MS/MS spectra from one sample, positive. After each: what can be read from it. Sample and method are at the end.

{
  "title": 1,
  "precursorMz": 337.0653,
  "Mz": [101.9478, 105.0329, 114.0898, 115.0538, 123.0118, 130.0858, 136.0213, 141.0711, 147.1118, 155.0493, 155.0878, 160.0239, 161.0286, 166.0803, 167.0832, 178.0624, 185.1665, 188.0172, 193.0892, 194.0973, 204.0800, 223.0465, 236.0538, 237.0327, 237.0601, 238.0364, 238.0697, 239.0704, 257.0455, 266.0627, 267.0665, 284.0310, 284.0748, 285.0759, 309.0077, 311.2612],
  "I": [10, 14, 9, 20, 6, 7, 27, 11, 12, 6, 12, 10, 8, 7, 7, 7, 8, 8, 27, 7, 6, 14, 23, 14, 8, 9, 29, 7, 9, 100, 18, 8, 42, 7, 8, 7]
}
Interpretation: Tentative composition C17H14NaO6+. Another ion of the same compound would help confirm this. Some main peaks are unassigned, so the spectrum may be mixed. Observed at 539 s.

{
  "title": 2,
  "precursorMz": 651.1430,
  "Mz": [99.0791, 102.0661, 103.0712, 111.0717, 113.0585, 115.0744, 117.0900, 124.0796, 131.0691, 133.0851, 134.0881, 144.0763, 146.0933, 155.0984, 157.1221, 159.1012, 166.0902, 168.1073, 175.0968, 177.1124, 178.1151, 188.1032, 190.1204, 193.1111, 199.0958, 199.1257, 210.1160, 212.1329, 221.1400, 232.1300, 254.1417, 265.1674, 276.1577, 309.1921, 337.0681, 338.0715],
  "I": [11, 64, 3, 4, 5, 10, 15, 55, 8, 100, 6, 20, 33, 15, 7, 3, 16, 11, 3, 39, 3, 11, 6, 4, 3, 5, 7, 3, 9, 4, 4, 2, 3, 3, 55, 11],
  "label": ["C6H11O+", "", "", "", "", "C6H11O2+", "C6H13O2+", "", "C6H11O3+", "C6H13O3+", "", "", "", "", "", "", "", "", "", "", "", "", "", "", "", "", "", "", "", "", "", "", "", "", "", ""]
}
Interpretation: Tentative composition C34H28NaO12+. (p = 0.78). Observed at 543 s.

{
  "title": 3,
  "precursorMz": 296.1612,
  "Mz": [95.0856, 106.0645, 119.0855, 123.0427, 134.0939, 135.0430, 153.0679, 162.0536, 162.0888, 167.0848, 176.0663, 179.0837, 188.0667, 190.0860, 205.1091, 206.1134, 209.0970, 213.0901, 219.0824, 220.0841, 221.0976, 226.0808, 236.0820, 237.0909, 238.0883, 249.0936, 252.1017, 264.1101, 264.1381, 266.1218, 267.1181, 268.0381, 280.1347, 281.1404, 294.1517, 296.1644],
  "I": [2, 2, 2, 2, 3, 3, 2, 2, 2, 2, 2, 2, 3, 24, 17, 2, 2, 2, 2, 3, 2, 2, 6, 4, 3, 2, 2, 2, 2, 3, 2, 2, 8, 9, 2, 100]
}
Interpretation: Ranked ion formulas (unconfirmed): C19H22NO2+ (score 0.78, explains 73%). Top candidate: [M+H]+ of C19H21NO2. Assuming C19H22NO2+: fragment formulas: 280.1347 C18H18NO2+, 264.1381 C18H18NO+, 252.1017 C16H14NO2+, 237.0909 C16H13O2+, 213.0901 C14H13O2+, 209.0970 C15H13O+, 190.0860 C11H12NO2+, 179.0837 C14H11+, 167.0848 C13H11+, 162.0888 C10H12NO+, 162.0536 C9H8NO2+, 153.0679 C12H9+, 135.0430 C8H7O2+, 134.0939 C9H12N+, 123.0427 C7H7O2+, 119.0855 C9H11+, 106.0645 C7H8N+, 95.0856 C7H11+. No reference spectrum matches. Observed at 531 s.

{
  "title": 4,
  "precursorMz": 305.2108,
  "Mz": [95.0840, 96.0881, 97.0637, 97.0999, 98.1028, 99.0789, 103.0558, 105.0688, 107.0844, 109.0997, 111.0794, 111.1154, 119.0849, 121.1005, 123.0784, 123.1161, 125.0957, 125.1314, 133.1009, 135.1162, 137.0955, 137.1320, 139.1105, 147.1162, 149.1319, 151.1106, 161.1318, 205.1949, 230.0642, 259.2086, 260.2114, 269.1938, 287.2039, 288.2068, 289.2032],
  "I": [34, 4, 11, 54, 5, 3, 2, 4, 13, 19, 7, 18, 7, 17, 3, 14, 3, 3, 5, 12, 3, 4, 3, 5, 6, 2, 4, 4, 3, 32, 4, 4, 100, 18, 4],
  "label": ["C7H11+", "", "C6H9O+", "C7H13+", "", "", "", "", "C8H11+ loss of C11H18O3", "C8H13+ loss of C11H16O3", "C7H11O+ loss of C12H18O2", "C8H15+ loss of C11H14O3", "C9H11+ loss of C10H18O3", "C9H13+ loss of C10H16O3", "", "C9H15+ loss of C10H14O3", "", "", "C10H13+ loss of C9H16O3", "C10H15+ loss of C9H14O3", "", "", "", "C11H15+ loss of C8H14O3", "C11H17+ loss of C8H12O3", "", "", "", "", "", "", "", "", "", ""]
}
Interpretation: Tentative composition C19H29O3+. A better scan would help confirm this. (p = 0.79). Observed at 522 s.

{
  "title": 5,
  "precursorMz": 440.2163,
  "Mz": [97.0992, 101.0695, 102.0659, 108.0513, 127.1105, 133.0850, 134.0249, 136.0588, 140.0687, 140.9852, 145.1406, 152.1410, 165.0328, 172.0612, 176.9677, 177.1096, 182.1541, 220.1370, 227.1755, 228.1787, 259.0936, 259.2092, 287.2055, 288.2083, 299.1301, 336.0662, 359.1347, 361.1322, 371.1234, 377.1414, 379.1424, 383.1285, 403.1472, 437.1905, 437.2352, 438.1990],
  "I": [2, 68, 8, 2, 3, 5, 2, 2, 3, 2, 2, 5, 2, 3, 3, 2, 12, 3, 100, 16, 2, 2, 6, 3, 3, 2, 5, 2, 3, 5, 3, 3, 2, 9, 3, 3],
  "label": ["", "", "", "", "", "", "", "", "", "", "", "C10H18N+", "", "", "", "", "C11H20NO+", "", "C17H23+", "", "", "", "", "", "", "", "C20H24O4P+ loss of C2H11NO2", "", "", "", "", "", "", "", "", ""]
}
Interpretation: Tentative composition C22H35NO6P+. Another ion of the same compound would help confirm this. (p = 0.68). Observed at 523 s.

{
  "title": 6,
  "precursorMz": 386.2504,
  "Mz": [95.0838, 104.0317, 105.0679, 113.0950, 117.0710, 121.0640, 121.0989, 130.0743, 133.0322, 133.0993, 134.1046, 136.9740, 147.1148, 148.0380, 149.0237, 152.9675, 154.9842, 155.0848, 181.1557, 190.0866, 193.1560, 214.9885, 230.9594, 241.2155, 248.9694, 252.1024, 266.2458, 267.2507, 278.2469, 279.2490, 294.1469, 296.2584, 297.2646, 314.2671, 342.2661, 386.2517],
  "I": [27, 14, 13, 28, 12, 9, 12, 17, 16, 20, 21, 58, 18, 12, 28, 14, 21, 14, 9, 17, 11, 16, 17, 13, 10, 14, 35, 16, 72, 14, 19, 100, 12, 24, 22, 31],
  "label": ["C7H11+", "C3H6NO3+", "C8H9+", "C7H13O+", "C9H9+", "C8H9O+", "C9H13+", "", "", "C10H13+", "", "", "C11H15+", "C8H6NO2+", "C8H5O3+", "", "", "C12H11+", "C12H21O+", "C11H12NO2+ loss of C9H24O4", "C13H21O+ loss of C7H15NO5", "", "", "C15H29O2+ loss of C5H7NO4", "", "", "C17H32NO+ loss of C3H4O5", "", "C18H32NO+ loss of C2H4O5", "", "", "C18H34NO2+ loss of C2H2O4", "", "C18H36NO3+ loss of C2O3", "", "C20H36NO6+ (precursor)"]
}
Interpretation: Tentative composition C20H36NO6+. (p = 0.68). Observed at 564 s.

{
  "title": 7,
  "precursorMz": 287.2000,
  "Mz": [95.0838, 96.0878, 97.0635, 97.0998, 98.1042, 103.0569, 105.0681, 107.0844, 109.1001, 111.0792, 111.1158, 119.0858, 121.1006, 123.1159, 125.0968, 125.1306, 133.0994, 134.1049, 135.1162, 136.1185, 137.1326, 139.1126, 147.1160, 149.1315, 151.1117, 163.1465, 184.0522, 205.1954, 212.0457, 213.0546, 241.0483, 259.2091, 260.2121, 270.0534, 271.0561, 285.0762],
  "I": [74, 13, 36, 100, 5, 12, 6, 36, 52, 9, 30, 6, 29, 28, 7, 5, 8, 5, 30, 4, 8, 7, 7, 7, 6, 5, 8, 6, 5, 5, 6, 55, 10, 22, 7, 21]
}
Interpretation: Low-mass fragments fit 139.1126 C9H15O+, 137.1326 C10H17+, 111.1158 C8H15+, 97.0998 C7H13+. Ranked ion formulas (unconfirmed): C16H31O2S+ (score 0.31, explains 81%). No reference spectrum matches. Observed at 521 s.

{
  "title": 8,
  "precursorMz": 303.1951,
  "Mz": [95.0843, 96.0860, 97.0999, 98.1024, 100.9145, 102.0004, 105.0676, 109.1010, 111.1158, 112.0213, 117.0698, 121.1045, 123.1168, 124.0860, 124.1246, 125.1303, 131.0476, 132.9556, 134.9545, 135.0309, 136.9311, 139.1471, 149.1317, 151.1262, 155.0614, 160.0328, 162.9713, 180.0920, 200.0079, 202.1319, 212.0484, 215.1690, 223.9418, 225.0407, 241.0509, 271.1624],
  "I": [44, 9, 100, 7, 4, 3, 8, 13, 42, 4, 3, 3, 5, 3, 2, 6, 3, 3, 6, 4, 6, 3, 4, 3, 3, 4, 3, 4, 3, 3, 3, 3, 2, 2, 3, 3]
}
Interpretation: Ranked ion formulas (unconfirmed): C19H27O3+ (score 0.55, explains 61%). Assuming C19H27O3+: main product ions: 125.1303 C9H17+, 123.1168 C9H15+, 111.1158 C8H15+, 109.1010 C8H13+, 105.0676 C8H9+, 97.0999 C7H13+, 95.0843 C7H11+. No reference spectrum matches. Observed at 558 s.

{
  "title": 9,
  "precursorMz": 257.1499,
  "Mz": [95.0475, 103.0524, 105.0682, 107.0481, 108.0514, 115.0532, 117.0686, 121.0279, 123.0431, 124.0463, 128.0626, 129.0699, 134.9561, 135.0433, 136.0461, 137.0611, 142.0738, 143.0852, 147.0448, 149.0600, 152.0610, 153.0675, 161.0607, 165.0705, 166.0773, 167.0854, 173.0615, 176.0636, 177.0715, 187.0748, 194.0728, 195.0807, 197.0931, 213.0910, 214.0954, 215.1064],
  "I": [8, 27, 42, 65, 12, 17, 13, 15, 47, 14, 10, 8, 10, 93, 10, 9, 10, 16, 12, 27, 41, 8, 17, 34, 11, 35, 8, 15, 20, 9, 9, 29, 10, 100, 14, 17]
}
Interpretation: Ranked ion formulas (unconfirmed): C17H21O2+ (score 0.35, explains 80%). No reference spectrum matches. Observed at 548 s.

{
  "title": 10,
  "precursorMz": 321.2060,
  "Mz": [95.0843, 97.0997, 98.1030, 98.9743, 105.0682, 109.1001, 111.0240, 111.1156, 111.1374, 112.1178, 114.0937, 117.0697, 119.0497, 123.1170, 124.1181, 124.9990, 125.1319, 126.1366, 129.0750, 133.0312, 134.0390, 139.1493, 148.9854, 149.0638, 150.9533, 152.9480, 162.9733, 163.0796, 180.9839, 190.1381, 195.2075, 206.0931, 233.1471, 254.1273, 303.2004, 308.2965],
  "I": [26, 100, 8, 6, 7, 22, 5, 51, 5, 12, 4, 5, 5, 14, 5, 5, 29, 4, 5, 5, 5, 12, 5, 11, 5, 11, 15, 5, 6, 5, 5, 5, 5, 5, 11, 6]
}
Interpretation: Low-mass fragments fit 125.1319 C9H17+, 123.1170 C9H15+, 111.1156 C8H15+, 97.0997 C7H13+. Ranked ion formulas (unconfirmed): C16H33O4S+ (score 0.24, explains 65%). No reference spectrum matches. Observed at 560 s.

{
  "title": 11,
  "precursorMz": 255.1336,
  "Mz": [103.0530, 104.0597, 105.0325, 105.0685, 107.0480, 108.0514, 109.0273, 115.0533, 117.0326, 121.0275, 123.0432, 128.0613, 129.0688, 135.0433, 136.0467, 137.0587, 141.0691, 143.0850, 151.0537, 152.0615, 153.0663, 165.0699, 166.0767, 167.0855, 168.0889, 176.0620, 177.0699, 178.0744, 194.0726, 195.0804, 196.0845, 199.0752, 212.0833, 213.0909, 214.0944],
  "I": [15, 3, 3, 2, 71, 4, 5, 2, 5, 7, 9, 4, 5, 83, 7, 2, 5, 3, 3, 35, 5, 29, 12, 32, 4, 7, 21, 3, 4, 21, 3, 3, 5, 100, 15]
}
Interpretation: Ranked ion formulas (unconfirmed): C17H19O2+ (score 0.42, explains 93%). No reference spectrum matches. Observed at 529 s.

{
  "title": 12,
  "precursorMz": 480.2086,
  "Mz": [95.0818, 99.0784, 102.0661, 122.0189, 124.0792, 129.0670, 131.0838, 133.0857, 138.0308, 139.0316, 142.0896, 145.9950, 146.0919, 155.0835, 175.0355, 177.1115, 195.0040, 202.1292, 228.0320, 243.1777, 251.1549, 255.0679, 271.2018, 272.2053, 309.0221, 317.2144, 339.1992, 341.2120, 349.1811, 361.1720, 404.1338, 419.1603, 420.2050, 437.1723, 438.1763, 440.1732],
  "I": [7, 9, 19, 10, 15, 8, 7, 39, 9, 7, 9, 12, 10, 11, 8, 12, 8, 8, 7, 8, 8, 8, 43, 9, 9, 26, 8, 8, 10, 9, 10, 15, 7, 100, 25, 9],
  "label": ["", "C6H11O+", "", "C4H5NNaO2+", "", "", "", "C6H13O3+", "", "", "", "C2H6NNaO3P+", "C8H13NNa+", "", "", "C8H17O4+", "", "", "", "", "", "", "", "", "", "", "", "", "", "", "", "C20H29NaO6P+ loss of C2H7NO", "", "C20H31NaO7P+ loss of C2H5N", "", "C19H32NNaO7P+ loss of C3H4"]
}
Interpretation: Tentative composition C22H36NNaO7P+. Another ion of the same compound would help confirm this. (p = 0.67). Observed at 524 s.

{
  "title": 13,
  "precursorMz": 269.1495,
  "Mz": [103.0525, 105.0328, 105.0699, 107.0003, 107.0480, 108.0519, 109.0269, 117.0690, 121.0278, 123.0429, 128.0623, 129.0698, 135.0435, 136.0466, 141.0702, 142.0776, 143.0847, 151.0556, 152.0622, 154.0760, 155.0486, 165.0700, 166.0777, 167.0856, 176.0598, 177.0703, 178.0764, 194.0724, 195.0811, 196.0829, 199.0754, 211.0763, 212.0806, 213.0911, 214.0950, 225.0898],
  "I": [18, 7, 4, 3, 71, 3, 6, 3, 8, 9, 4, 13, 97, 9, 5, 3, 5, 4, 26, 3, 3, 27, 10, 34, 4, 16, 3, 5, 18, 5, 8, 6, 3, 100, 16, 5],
  "label": ["C8H7+ loss of C10H14O2", "C7H5O+ loss of C11H16O", "", "", "C7H7O+ loss of C11H14O", "", "C6H5O2+ loss of C12H16", "", "C7H5O2+ loss of C11H16", "C7H7O2+ loss of C11H14", "", "C10H9+ loss of C8H12O2", "C8H7O2+ loss of C10H14", "", "C11H9+ loss of C7H12O2", "", "C11H11+ loss of C7H10O2", "", "", "", "", "C13H9+ loss of C5H12O2", "", "C13H11+ loss of C5H10O2", "", "", "", "", "C14H11O+ loss of C4H10O", "", "C13H11O2+ loss of C5H10", "C14H11O2+ loss of C4H10", "", "C14H13O2+ loss of C4H8", "", "C15H13O2+ loss of C3H8"]
}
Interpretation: Tentative composition C18H21O2+. A better scan would help confirm this. (p = 0.70). Observed at 552 s.

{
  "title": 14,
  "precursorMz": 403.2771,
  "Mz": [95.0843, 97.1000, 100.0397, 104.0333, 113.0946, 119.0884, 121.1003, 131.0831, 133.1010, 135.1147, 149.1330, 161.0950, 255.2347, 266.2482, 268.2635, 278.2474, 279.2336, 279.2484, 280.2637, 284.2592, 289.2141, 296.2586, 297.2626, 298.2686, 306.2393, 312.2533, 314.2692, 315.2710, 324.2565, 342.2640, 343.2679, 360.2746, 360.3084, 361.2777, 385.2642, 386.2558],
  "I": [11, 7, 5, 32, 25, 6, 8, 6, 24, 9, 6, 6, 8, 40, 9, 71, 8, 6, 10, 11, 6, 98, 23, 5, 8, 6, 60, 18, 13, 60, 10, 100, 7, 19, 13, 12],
  "label": ["C7H11+", "C7H13+", "C4H6NO2+", "C3H6NO3+", "C7H13O+", "", "C9H13+", "C10H11+", "C10H13+", "C10H15+", "C11H17+", "C11H13O+", "", "C17H32NO+ loss of C3H7NO5", "C17H34NO+ loss of C3H5NO5", "C18H32NO+ loss of C2H7NO5", "", "", "C18H34NO+ loss of C2H5NO5", "C17H34NO2+ loss of C3H5NO4", "C19H29O2+ loss of CH10N2O4", "C18H34NO2+ loss of C2H5NO4", "", "", "C19H32NO2+ loss of CH7NO4", "C18H34NO3+ loss of C2H5NO3", "C18H36NO3+ loss of C2H3NO3", "", "", "C19H36NO4+ loss of CH3NO2", "", "C19H38NO5+ loss of HNCO", "", "", "C20H37N2O5+ loss of H2O", "C20H36NO6+ loss of NH3"]
}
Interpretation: C20H39N2O6+; most likely C20H38N2O6 as [M+H]+. No structure assigned. A better scan would help confirm this. (p = 0.78). Observed at 532 s.

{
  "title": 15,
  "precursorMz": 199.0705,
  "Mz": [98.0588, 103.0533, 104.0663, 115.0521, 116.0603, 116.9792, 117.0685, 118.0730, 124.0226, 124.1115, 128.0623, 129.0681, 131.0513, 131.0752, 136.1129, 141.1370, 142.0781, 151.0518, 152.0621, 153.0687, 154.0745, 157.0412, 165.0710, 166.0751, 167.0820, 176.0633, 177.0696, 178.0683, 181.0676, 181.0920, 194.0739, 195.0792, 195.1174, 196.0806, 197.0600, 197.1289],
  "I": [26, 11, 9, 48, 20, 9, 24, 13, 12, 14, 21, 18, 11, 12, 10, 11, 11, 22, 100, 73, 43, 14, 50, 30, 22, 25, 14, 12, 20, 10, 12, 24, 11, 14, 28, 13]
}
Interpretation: Formula: undetermined. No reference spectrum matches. Observed at 531 s.

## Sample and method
Organism: Photorhabdus or Xenorhabdus
Mass spectrometer: impact
Preparation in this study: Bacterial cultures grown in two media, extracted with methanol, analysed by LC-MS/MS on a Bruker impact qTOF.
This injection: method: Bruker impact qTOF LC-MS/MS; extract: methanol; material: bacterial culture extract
Title: PhotoXeno Thai screen
MassIVE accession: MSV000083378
